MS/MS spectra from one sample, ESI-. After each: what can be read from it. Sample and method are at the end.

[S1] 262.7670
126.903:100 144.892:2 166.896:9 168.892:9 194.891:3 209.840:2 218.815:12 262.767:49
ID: Reads as inorganic or metal-containing ion. (p = 0.80). tR 15.8 min. CE 25.

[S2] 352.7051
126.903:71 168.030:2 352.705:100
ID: Reads as inorganic or metal-containing ion. This scan alone may not settle the call. (p = 0.78). tR 15.8 min. CE 25.

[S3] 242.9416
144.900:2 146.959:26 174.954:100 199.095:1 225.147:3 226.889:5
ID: Reads as inorganic or metal-containing ion. This scan alone may not settle the call. (p = 0.78) The spectrum may be mixed. tR 15.8 min. CE 25.

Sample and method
Source: Mus musculus
Acquired on: Thermo Q Exactive Plus Orbitrap
Preparation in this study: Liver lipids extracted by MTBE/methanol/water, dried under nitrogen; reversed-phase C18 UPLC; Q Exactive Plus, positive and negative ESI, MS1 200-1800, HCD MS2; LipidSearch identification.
Treatment: normal diet
Method: negative mode, reversed phase C18
Genotype: LBP overexpression knock-in (LBP KI/KI)
Material: liver
Time: 16 weeks
Project: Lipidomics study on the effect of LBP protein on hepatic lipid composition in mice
